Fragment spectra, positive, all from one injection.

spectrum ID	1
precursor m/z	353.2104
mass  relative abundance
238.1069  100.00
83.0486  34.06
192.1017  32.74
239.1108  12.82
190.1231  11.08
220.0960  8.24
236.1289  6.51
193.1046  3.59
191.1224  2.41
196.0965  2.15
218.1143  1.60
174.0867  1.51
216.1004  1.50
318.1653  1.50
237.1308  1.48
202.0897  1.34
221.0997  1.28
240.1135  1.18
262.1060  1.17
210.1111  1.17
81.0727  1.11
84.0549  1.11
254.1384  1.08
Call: Formula candidates: C18H29N2O5+ (75% of fragment height). Eluted at 553 s.

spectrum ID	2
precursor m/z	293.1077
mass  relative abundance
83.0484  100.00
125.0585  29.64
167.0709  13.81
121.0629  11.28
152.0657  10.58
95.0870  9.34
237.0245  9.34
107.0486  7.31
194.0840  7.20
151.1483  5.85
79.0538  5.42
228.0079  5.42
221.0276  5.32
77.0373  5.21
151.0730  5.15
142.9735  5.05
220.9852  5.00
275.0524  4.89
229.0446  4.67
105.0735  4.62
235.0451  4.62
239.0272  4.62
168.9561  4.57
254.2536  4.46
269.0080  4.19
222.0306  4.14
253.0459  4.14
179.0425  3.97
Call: Small ions: 151.1483 C11H19+. Formula candidates: C13H17N4O2S+ (65% of fragment height); C12H21O6S+ (57% of fragment height). Eluted at 587 s.

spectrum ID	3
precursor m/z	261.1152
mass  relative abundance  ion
95.0127  100.00  C5H3O2+
83.0491  98.24  C5H7O+
151.0744  19.97  C9H11O2+
133.0624  16.56
105.0702  14.25  C8H9+
95.0849  12.30  C7H11+
119.0827  8.44
107.0853  7.86  C8H11+
147.0767  7.41
69.0330  6.19  C4H5O+
169.1049  6.19
145.0616  5.54
137.0500  5.48
131.0906  5.28
107.0552  4.96
197.0905  4.96
121.0995  4.90  C9H13+
154.0848  4.83
81.0694  4.70  C6H9+
167.0944  4.64
225.0844  4.57
109.1001  4.51  C8H13+
81.0314  4.45
153.0856  4.25
97.0659  3.93
149.0972  3.87
201.0939  3.87
182.0695  3.74
Call: Likely formula C15H16O4 ([M+H]+, ion C15H17O4+). Eluted at 556 s.
Candidates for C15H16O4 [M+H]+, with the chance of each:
1-(furan-3-yl)-4,8-dimethylnona-4,7-diene-1,3,6-trione, CC(C)=CC(=O)C=C(C)C(=O)CC(=O)c1ccoc1, p=15%
CC(C)=CC(=O)CC1(C)OC(c2ccoc2)=CC1=O, p=3%
none of these, p=82%

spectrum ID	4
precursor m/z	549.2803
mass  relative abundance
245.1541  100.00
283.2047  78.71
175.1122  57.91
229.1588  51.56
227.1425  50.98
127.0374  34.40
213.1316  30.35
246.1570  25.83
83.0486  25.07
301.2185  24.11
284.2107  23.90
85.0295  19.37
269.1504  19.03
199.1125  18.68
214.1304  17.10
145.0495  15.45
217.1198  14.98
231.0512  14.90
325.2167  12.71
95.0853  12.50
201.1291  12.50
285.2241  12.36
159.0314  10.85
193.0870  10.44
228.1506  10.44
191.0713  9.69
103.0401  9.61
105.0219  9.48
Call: Small ions: 95.0853 C7H11+, 85.0295 C4H5O2+. Eluted at 562 s.

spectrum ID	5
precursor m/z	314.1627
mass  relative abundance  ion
139.1117  100.00  C9H15O+
123.1175  82.13  C9H15+
167.1061  79.54  C10H15O2+
121.1023  39.87  C9H13+
185.1158  33.37  C10H17O3+
95.0504  30.00  C6H7O+
107.0848  21.28  C8H11+
81.0690  15.33  C6H9+
124.1203  13.59
95.0851  13.49  C7H11+
83.0487  10.35  C5H7O+
125.0958  9.28  C8H13O+
140.1160  8.60
168.1082  7.64
149.0962  7.54  C10H13O+
67.0542  6.08  C5H7+
155.0729  6.08
93.0686  4.24  C7H9+
161.0975  4.14
165.0870  4.04
83.0850  3.88
199.0626  3.66
79.0522  3.20
95.0102  3.04
97.1026  3.04
96.0513  2.68
193.0281  2.68
99.0440  2.65
Call: Tentative composition C15H24NO6+. Eluted at 577 s.

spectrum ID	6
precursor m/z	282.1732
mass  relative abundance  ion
167.0704  100.00  C9H11O3+
83.0488  67.14  C5H7O+
125.0597  43.65  C7H9O2+
121.0648  10.00  C8H9O+
168.0744  9.09
149.0596  7.64  C9H9O2+
165.0546  7.00  C9H9O3+
107.0486  6.99  C7H7O+
183.0644  4.64  C9H11O4+ loss of C6H13N
105.0699  4.46  C8H9+
123.0448  4.30  C7H7O2+
126.0640  4.20
79.0536  3.31
84.0526  3.19
81.0690  2.61
105.0330  2.56
161.0606  2.14
93.0704  2.02
97.0653  2.01
147.0797  1.87
119.0850  1.71
169.0777  1.70
95.0489  1.66
137.0595  1.50
163.0737  1.16
133.0649  1.14
Call: Likely formula C15H20O4 ([M+NH4]+, ion C15H24NO4+). Eluted at 583 s.
Candidates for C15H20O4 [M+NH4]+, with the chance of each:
bis[(1E,3E)-hexa-1,3-dienyl] propanedioate, CCC=CC=COC(=O)CC(=O)OC=CC=CCC, p=4%
C=C1C(=O)OCC1CC1OC1(C)CC(=O)C=C(C)C, p=3%
4-Hydroxydehydromyoporone, CC(C)=CC(=O)CC(C)(O)CCC(=O)c1ccoc1, p=3%
none of these, p=90%

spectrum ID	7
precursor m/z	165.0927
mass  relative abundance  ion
91.0560  100.00
77.0375  51.27  C6H5+ loss of C4H8O2
83.0483  50.10  C5H7O+ loss of C5H6O
147.0805  48.00  C10H11O+ loss of H2O
103.0541  45.80  C8H7+ loss of C2H6O2
79.0543  45.26  C6H7+ loss of C4H6O2
125.0588  32.47  C7H9O2+ loss of C3H4
119.0877  27.47
104.0609  26.46
130.0624  24.08
67.0543  21.62  C5H7+ loss of C5H6O2
65.0414  16.60
105.0667  16.60
93.0691  13.68  C7H9+ loss of C3H4O2
115.0547  13.23  C9H7+ loss of CH6O2
132.0768  12.87
95.0484  12.50  C6H7O+ loss of C4H6O
137.0579  12.41  C8H9O2+ loss of C2H4
81.0699  10.95  C6H9+ loss of C4H4O2
122.0733  10.86
117.0657  9.94
80.0564  8.94
109.0983  8.94
107.0492  8.76  C7H7O+ loss of C3H6O
81.0327  8.12  C5H5O+ loss of C5H8O
118.0671  8.12
93.0325  7.48  C6H5O+ loss of C4H8O
69.0006  7.39
Call: Ion formula C10H13O2+; adduct and structure open. Eluted at 566 s.

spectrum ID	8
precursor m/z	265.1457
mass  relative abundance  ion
83.0488  100.00  C5H7O+
125.0594  50.59  C7H9O2+
167.0704  49.37  C9H11O3+ loss of C6H10O
121.0646  9.47  C8H9O+
107.0491  6.74  C7H7O+
149.0588  6.63  C9H9O2+
79.0543  6.07  C6H7+
84.0520  5.86
168.0726  5.33
81.0701  4.66  C6H9+
126.0631  3.58
119.0858  3.03
97.0645  2.72
93.0696  2.15
147.0814  1.59
117.0690  1.35
145.0649  1.34
135.0800  1.33
163.0770  1.28
123.0440  1.22
191.0690  1.05
Call: Likely formula C15H20O4 ([M+H]+, ion C15H21O4+). Eluted at 574 s.

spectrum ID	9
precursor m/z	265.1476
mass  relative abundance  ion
83.0488  100.00  C5H7O+
125.0597  49.68  C7H9O2+
167.0705  37.45  C9H11O3+ loss of C6H10O
121.0640  9.78  C8H9O+
149.0615  7.62
79.0535  7.02  C6H7+
107.0502  6.30  C7H7O+
84.0515  6.09
168.0702  5.24
119.0850  4.73  C9H11+
81.0704  4.08  C6H9+
93.0699  3.45
95.0147  3.38
91.0575  2.60
107.0847  2.36
137.0576  2.32
187.1105  2.18
171.1167  2.11
117.0698  2.02
67.0627  1.97
180.1363  1.95
191.0667  1.95
95.0437  1.88
80.0584  1.83
105.0655  1.48
121.1013  1.48
135.1186  1.48
136.0840  1.48
Call: Likely formula C15H20O4 ([M+H]+, ion C15H21O4+). Eluted at 570 s.

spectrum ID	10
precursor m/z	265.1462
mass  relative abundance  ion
83.0488  100.00  C5H7O+
167.0704  50.10  C9H11O3+ loss of C6H10O
125.0598  40.77  C7H9O2+
121.0638  8.54  C8H9O+
107.0486  7.71  C7H7O+
79.0541  5.95  C6H7+
149.0596  4.98  C9H9O2+
84.0522  4.54
81.0702  3.83
168.0735  3.74
97.0653  3.46
126.0630  3.34
119.0855  2.55
135.0809  1.66
147.0802  1.60
93.0711  1.50
163.0759  1.35
191.0693  1.18
122.0664  1.15
117.0699  1.02
Call: Likely formula C15H20O4 ([M+H]+, ion C15H21O4+). Eluted at 576 s.

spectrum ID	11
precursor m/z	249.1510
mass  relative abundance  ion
95.0127  100.00  C5H3O2+
147.0803  48.34  C10H11O+
83.0497  42.14  C5H7O+
119.0871  16.38
129.0683  14.54  C10H9+
175.0763  11.22  C11H11O2+ loss of C4H10O
81.0705  9.81  C6H9+
105.0691  9.42  C8H9+
93.0696  9.38  C7H9+
121.1020  8.43  C9H13+
95.0489  7.70  C6H7O+
135.1149  7.14  C10H15+
151.0737  6.58  C9H11O2+ loss of C6H10O
148.0820  6.37
91.0549  6.15  C7H7+
107.0483  5.76  C7H7O+
96.0177  5.20
120.0848  4.90
125.0590  4.90  C7H9O2+
145.1011  4.86  C11H13+
107.0846  4.60  C8H11+
92.0560  4.30
123.0498  4.09
67.0527  3.96
81.0328  3.87
95.1244  3.61
94.8652  3.49
79.0541  3.44
Call: Likely formula C15H20O3 ([M+H]+, ion C15H21O3+). Eluted at 579 s.
Candidates, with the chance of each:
1-(furan-3-yl)-4,8-dimethylnon-7-ene-1,6-dione, CC(C)=CC(=O)CC(C)CCC(=O)c1ccoc1 as [M+H]+, p=31%
Athanagrandione, CC(C)CC(=O)CC(C)(O)CCC(=O)c1ccoc1 as [M+H-H2O]+, p=17%
none of these, p=52%

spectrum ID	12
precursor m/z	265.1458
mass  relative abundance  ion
83.0488  100.00  C5H7O+
167.0700  50.24  C9H11O3+ loss of C6H10O
125.0596  45.00  C7H9O2+
121.0645  8.48  C8H9O+
107.0491  6.78  C7H7O+
79.0537  6.34  C6H7+
84.0523  4.99
149.0601  4.98  C9H9O2+
168.0725  4.41
81.0698  3.58
126.0628  3.41
119.0851  2.99
97.0644  2.68
191.0690  2.14
147.0796  1.42
93.0687  1.41
163.0774  1.31
135.0809  1.17
117.0681  1.07
145.0653  1.07
Call: Likely formula C15H20O4 ([M+H]+, ion C15H21O4+). Eluted at 575 s.

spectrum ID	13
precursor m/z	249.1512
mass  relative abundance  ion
95.0131  100.00  C5H3O2+
147.0793  54.10  C10H11O+
83.0492  47.07  C5H7O+
119.0847  12.12  C9H11+
121.0976  10.91
79.0536  10.86  C6H7+
129.0724  9.92
175.0743  9.69  C11H11O2+ loss of C4H10O
77.0368  7.78  C6H5+
84.0553  7.04
91.0560  6.81
147.1819  6.38
109.1000  6.06  C8H13+
125.0579  5.92  C7H9O2+
135.1164  5.59  C10H15+
93.0694  5.45  C7H9+
85.0656  5.26  C5H9O+
95.0844  5.17  C7H11+
151.0757  4.99  C9H11O2+ loss of C6H10O
97.0661  4.89  C6H9O+
147.1594  4.66
96.0177  4.43
97.0222  4.29
135.0814  4.10  C9H11O+
123.0805  3.96
105.0681  3.82
148.0838  3.45
81.0294  3.35
Call: Likely formula C15H20O3 ([M+H]+, ion C15H21O3+). Eluted at 578 s.
Candidates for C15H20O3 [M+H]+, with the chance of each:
Dehydrongaione, CC(C)=CC(=O)CC1(C)CCC(c2ccoc2)O1, p=14%
1-(furan-3-yl)-4,8-dimethylnon-7-ene-1,6-dione, CC(C)=CC(=O)CC(C)CCC(=O)c1ccoc1, p=14%
CC(C)=CC(=O)C1C(C)CCC1(O)c1ccoc1, p=5%
none of these, p=67%

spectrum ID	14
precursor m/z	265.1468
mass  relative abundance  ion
83.0484  100.00  C5H7O+
167.0696  46.29  C9H11O3+ loss of C6H10O
125.0596  39.09  C7H9O2+
121.0642  12.74  C8H9O+
149.0588  9.41  C9H9O2+
107.0489  7.37  C7H7O+
84.0528  5.20
168.0720  5.16
81.0695  5.15  C6H9+
93.0685  3.76
119.0858  3.66
79.0538  3.41
97.0637  3.14
126.0630  2.27
147.0811  2.09
121.0973  1.98
105.0701  1.87
191.0685  1.73
95.0139  1.71
145.0621  1.65
163.0747  1.49
173.1313  1.46
151.0724  1.35
67.0539  1.31
122.0656  1.28
135.0817  1.24
153.1161  1.16
106.0725  1.11
Call: Likely formula C15H20O4 ([M+H]+, ion C15H21O4+). Eluted at 571 s.

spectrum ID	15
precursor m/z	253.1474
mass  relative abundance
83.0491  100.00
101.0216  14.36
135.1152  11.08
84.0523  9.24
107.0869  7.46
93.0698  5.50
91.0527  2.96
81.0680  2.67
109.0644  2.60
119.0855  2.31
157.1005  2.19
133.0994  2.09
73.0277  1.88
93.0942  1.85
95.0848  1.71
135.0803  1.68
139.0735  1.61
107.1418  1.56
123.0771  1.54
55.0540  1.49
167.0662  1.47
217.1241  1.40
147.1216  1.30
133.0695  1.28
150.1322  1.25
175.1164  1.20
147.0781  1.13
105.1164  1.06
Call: Small ions: 93.0698 C7H9+. Formula candidates: C11H25O4S+ (72% of fragment height); C14H21O4+ (75% of fragment height). Eluted at 555 s.

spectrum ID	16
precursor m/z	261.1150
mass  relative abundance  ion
95.0126  100.00  C5H3O2+
83.0485  92.14  C5H7O+
151.0751  27.25  C9H11O2+
133.0658  16.96  C9H9O+
105.0706  16.80  C8H9+
119.0885  10.50
147.0819  10.03
161.0587  9.71  C10H9O2+
107.0879  9.13
175.0709  7.09
85.0258  6.40
95.0839  6.30  C7H11+
135.0825  5.62
129.0691  5.56  C10H9+
169.1009  5.41  C13H13+ loss of C2H4O4
189.1331  5.36
111.0431  5.25  C6H7O2+
123.0760  5.25
228.2113  4.78
149.1097  4.62
197.1012  4.51
182.0757  4.41
83.0099  4.10
105.1071  4.10
243.0988  3.94
97.0334  3.78
143.0855  3.73
154.0758  3.62
Call: Likely formula C15H16O4 ([M+H]+, ion C15H17O4+). Eluted at 558 s.
Candidates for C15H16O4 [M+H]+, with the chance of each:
1-(furan-3-yl)-4,8-dimethylnona-4,7-diene-1,3,6-trione, CC(C)=CC(=O)C=C(C)C(=O)CC(=O)c1ccoc1, p=15%
CC(C)=CC(=O)CC1(C)OC(c2ccoc2)=CC1=O, p=3%
none of these, p=82%

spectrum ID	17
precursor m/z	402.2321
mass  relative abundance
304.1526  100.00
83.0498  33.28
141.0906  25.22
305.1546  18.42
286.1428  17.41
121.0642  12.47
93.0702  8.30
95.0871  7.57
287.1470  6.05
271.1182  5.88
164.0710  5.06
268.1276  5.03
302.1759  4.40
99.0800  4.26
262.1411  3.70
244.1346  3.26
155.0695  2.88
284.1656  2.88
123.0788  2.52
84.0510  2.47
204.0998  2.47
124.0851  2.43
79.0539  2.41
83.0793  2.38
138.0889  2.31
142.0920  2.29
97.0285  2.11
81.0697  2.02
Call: Small ions: 93.0702 C7H9+. Formula candidates: C23H32NO5+ (89% of fragment height). Eluted at 560 s.

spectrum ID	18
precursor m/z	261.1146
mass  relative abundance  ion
95.0125  100.00  C5H3O2+
83.0485  74.22  C5H7O+
105.0683  19.23  C8H9+
151.0754  18.54  C9H11O2+
119.0849  15.28  C9H11+
123.0797  10.04  C8H11O+
69.0338  9.19  C4H5O+
91.0540  7.42  C7H7+
81.0706  7.24  C6H9+
154.0771  7.24
95.0474  7.19  C6H7O+
95.0837  7.02  C7H11+
133.0645  6.85  C9H9O+
141.0735  6.10
107.0838  6.05  C8H11+
86.9937  5.82
149.0945  5.82  C10H13O+
147.0793  5.25  C10H11O+
161.0623  5.13
148.0777  4.56
93.0731  4.34
103.0553  4.28  C8H7+
172.1109  4.28
131.0868  4.17
81.0339  4.11  C5H5O+
143.0882  4.11
145.0985  4.05
145.0607  3.94
Call: Likely formula C15H16O4 ([M+H]+, ion C15H17O4+). Eluted at 556 s.
Candidates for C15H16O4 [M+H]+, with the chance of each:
1-(furan-3-yl)-4,8-dimethylnona-4,7-diene-1,3,6-trione, CC(C)=CC(=O)C=C(C)C(=O)CC(=O)c1ccoc1, p=15%
CC(C)=CC(=O)CC1(C)OC(c2ccoc2)=CC1=O, p=3%
none of these, p=82%

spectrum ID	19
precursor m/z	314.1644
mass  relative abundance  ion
123.1161  100.00  C9H15+
139.1117  89.75  C9H15O+
167.1072  81.10  C10H15O2+
121.1013  51.56  C9H13+
185.1181  35.16  C10H17O3+
95.0491  31.25  C6H7O+
107.0853  19.75  C8H11+
81.0704  15.54  C6H9+
149.0959  14.29  C10H13O+
95.0848  13.92  C7H11+
124.1199  11.52
83.0487  10.86  C5H7O+
140.1143  10.82
168.1117  6.75
125.0957  5.99  C8H13O+
67.0544  4.25  C5H7+
122.1036  4.23
96.0512  4.21
93.0697  3.77
108.0867  3.31
186.1227  2.77
69.0300  2.64
137.0596  2.36
150.0981  2.33
169.1478  2.27
71.0483  2.20
167.1807  2.13
141.0535  1.97
Call: Tentative composition C15H24NO6+. Eluted at 579 s.

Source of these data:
Listed for the study as a whole: Myoporeae, Eremophila, Bontia daphnoides, Myoporum
MS platform: micrOTOF-Q II
Study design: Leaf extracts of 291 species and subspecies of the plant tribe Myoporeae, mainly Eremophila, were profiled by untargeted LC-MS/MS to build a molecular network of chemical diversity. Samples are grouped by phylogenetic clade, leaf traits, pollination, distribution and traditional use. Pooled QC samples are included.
Preparation in this study: Leaf material extracted (weight normalised), 50% acetonitrile extract, LC-MS/MS on micrOTOF-Q II, used for feature-based molecular networking.
Material: leaf extract
Title: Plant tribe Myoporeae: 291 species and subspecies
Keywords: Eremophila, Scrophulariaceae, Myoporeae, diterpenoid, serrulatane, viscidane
